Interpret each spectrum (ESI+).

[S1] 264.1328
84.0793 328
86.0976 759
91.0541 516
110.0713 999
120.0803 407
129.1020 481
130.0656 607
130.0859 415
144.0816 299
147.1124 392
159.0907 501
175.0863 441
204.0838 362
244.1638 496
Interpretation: Likely formula C11H19N3O3 ([M+Na]+, ion C11H19N3NaO3+). Another ion of the same compound would help confirm this. Confidence 0.87. Eluted at 128 s.
Assigned peaks: 84.0793 C5H10N+ | 86.0976 C5H12N+ | 91.0541 C7H7+ | 110.0713 C5H8N3+ | 129.1020 C6H13N2O+ | 130.0656 C9H8N+ | 130.0859 C6H12NO2+ | 144.0816 C10H10N+ | 147.1124 C6H15N2O2+

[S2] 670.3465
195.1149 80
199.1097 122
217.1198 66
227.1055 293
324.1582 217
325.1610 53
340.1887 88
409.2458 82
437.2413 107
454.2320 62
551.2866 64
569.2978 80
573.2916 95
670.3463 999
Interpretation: Likely formula C29H47N7O11 ([M+H]+, ion C29H48N7O11+). A better scan would help confirm this. Confidence 0.82. Eluted at 165 s.
Assigned peaks: 569.2978 C25H41N6O9+ | 573.2916 C24H41N6O10+ | 670.3463 C29H48N7O11+ precursor

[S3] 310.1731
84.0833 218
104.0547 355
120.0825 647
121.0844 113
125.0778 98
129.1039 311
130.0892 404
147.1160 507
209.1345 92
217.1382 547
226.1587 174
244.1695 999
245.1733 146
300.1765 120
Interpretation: Small ions: 129.1039 C6H13N2O+. Eluted at 185 s.

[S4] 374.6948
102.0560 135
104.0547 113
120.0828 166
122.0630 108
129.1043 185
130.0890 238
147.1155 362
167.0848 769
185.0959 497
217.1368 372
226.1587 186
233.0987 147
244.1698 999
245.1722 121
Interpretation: Small ions: 102.0560 C4H8NO2+. Eluted at 191 s.

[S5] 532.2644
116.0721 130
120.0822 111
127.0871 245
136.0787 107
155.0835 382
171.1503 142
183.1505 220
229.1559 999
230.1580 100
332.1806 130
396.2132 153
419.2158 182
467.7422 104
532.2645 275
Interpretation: Small ions: 116.0721 C5H10NO2+. Eluted at 234 s.

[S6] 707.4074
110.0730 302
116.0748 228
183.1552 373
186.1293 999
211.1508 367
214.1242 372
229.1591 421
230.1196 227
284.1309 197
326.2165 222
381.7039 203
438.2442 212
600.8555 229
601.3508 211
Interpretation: Best ion formula, uncertain: C38H53N6O7+. The selected precursor is its M+2 isotope peak. Confidence 0.59. Eluted at 249 s.

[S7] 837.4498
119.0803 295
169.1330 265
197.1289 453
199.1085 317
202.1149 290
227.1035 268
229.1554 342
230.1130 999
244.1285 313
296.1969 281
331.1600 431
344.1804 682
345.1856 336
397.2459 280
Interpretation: Small ions: 119.0803 C4H11N2O2+. Eluted at 261 s.

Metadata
Source given for the study: environmental samples
Acquired on: maXis
Preparation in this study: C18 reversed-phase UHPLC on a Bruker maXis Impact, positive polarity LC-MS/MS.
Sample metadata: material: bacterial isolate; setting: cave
Dataset: Cave Bacteria Metabolic Profiling
Accession: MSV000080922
